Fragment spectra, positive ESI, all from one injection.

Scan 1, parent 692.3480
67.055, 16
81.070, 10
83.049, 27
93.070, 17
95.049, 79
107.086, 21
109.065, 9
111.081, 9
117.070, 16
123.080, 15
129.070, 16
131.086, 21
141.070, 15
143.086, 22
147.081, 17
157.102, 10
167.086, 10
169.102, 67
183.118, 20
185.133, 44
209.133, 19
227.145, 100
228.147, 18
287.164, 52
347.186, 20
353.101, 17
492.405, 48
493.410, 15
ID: Small ions: 169.102 C13H13+, 143.086 C11H11+, 131.086 C10H11+, 129.070 C10H9+, 117.070 C9H9+, 107.086 C8H11+, 93.070 C7H9+, 67.055 C5H7+. Candidate ion formulas, none certain: C32H54NO15+ 0.18. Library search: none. It comes off at 202 s.

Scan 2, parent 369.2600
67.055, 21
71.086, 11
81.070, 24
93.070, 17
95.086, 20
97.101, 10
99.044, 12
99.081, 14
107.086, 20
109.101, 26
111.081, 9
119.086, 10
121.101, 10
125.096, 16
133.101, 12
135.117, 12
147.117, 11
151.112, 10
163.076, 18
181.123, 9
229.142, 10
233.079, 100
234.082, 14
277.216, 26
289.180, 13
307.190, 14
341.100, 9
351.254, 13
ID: Small ions: 135.117 C10H15+, 133.101 C10H13+, 109.101 C8H13+, 107.086 C8H11+, 95.086 C7H11+, 93.070 C7H9+, 81.070 C6H9+, 67.055 C5H7+. No formula scored well. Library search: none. It comes off at 204 s.

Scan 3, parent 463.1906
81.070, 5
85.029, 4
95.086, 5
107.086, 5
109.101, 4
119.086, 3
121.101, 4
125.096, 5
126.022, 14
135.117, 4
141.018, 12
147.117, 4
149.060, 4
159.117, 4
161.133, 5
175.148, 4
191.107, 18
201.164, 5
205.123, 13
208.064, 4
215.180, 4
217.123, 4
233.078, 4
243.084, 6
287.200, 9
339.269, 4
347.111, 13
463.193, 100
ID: Tentative composition C22H32NaO9+. This scan alone may not settle the call. It comes off at 206 s.

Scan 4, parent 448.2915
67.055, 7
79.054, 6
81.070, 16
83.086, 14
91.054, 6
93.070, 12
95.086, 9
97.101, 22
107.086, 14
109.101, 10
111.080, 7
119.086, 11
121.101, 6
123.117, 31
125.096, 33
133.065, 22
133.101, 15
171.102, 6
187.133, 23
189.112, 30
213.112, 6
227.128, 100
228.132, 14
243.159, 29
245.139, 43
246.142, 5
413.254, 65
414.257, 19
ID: Precursor loses H2O + NH3 to 413.254. Tentative composition C22H42NO8+. It comes off at 203 s.

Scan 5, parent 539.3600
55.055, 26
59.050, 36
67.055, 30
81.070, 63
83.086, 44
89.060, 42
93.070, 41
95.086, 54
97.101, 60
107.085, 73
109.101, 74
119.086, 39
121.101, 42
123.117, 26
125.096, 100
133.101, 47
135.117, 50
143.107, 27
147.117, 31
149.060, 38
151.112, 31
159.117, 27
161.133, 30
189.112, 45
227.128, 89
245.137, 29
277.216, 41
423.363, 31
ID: Tentative composition C30H51O8+. It comes off at 205 s.

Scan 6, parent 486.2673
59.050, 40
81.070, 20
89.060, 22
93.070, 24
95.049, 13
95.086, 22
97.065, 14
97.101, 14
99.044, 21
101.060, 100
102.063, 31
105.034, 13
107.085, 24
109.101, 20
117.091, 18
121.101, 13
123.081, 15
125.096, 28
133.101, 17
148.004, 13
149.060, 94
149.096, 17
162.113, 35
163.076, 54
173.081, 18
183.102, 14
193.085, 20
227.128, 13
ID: Small ions: 133.101 C10H13+, 109.101 C8H13+, 107.085 C8H11+, 95.086 C7H11+, 93.070 C7H9+, 89.060 C4H9O2+, 81.070 C6H9+, 59.050 C3H7O+. Candidate ion formulas, none certain: C24H40NO9+ 0.18. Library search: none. It comes off at 206 s.

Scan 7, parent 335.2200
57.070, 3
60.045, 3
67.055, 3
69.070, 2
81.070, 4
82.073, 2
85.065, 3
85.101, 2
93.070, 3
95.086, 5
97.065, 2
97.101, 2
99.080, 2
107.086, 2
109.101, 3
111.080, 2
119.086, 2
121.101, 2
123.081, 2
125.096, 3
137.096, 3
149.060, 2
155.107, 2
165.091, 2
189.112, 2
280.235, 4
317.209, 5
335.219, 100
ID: Precursor loses H2O to 317.209. Tentative composition C18H32NaO4+. It comes off at 201 s.

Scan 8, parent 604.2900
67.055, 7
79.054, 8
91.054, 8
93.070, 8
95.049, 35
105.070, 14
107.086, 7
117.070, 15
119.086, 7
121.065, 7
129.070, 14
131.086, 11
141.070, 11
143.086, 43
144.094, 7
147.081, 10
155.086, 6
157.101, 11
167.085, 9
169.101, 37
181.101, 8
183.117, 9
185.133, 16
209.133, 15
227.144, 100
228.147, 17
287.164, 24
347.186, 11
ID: Small ions: 169.101 C13H13+, 157.101 C12H13+, 143.086 C11H11+, 141.070 C11H9+, 131.086 C10H11+, 129.070 C10H9+, 117.070 C9H9+, 105.070 C8H9+. Candidate ion formulas, none certain: C35H42NO8+ 0.15. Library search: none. It comes off at 201 s.

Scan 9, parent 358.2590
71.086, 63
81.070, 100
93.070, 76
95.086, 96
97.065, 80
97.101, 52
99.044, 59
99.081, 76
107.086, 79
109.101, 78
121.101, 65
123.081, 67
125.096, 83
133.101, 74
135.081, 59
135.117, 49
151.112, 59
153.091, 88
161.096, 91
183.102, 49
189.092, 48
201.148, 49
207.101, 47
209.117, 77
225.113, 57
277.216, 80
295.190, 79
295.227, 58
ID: Tentative composition C19H36NO5+. It comes off at 205 s.

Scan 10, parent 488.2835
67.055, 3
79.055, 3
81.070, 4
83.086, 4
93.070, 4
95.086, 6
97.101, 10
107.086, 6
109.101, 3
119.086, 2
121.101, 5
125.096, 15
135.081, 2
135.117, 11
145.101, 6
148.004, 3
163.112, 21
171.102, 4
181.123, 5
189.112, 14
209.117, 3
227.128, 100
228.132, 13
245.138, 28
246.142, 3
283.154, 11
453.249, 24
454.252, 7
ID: Precursor loses H2O + NH3 to 453.249. Tentative composition C24H42NO9+. This ion alone may not settle the call. It comes off at 203 s.

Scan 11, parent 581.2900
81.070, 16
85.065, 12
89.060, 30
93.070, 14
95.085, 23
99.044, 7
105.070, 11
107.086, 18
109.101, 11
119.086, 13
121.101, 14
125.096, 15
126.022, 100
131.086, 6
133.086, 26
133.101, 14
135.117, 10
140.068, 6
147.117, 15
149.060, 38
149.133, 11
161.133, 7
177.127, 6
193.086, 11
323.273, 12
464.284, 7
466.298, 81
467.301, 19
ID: [M+NH4]+ of C26H45NO8S2; best candidate, uncertain: taurolithocholate sulfate, CC(CCC(=O)NCCS(=O)(=O)O)C1CCC2C3CCC4CC(OS(=O)(=O)O)CCC4(C)C3CCC12C. It comes off at 205 s.
Chance of each structure for C26H45NO8S2 [M+NH4]+: taurolithocholate sulfate, CC(CCC(=O)NCCS(=O)(=O)O)C1CCC2C3CCC4CC(OS(=O)(=O)O)CCC4(C)C3CCC12C, p=61%; not listed, p=39%

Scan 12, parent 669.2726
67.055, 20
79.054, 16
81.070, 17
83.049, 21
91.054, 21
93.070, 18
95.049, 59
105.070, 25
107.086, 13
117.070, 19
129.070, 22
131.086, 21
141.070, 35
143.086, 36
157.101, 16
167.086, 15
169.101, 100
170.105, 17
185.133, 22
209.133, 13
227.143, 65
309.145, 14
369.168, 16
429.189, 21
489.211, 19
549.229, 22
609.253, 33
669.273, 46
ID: Precursor loses C2H4O2 to 609.253, C6H12O6 to 489.211. Ion C30H46NaO15+, likely [M+Na]+ of C30H46O15; structure open. This ion alone may not settle the call. It comes off at 202 s.

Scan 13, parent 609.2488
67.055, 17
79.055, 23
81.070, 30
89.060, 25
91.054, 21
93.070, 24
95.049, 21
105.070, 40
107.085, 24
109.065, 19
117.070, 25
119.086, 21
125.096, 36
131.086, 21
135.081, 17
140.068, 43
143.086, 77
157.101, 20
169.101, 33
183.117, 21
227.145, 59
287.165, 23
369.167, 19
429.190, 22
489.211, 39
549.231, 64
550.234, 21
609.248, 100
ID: Precursor loses C2H4O2 to 549.231. Ion C28H42NaO13+, likely [M+Na]+ of C28H42O13; structure open. It comes off at 202 s.

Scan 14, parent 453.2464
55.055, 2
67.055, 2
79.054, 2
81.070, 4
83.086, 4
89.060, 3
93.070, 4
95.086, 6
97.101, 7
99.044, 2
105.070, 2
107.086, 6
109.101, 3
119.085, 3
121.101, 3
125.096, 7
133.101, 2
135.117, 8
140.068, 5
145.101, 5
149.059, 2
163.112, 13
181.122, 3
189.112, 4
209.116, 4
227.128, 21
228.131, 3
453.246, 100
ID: Tentative composition C24H37O8+. This ion alone may not settle the call. It comes off at 203 s.

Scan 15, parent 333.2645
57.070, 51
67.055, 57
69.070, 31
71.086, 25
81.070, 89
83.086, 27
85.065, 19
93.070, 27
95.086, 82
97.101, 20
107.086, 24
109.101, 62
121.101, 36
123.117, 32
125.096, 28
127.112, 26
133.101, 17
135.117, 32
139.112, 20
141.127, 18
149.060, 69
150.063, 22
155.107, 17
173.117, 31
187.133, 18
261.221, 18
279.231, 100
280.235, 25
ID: Precursor loses 3 H2O to 279.231. [M+H]+ of C18H36O5; a weak lead is 9,10,11-trihydroxyoctadecanoic acid, CCCCCCCC(O)C(O)C(O)CCCCCCCC(=O)O or something close to it. Likely class: Fatty Acyls. It comes off at 205 s.
Chance of each structure for C18H36O5 [M+H]+: 9,10,11-trihydroxyoctadecanoic acid, CCCCCCCC(O)C(O)C(O)CCCCCCCC(=O)O, p=12%; Isophloionolic acid, O=C(O)CCCCCCCC(O)C(O)CCCCCCCCO, p=5%; 9,10,12-trihydroxyoctadecanoic acid, CCCCCCC(O)CC(O)C(O)CCCCCCCC(=O)O, p=3%; not listed, p=80%

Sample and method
Organism or sample type: Homo sapiens
Acquired on: Q Exactive
Time: day 3
Extract: ethanol-water (9:1)
Material: feces
Method: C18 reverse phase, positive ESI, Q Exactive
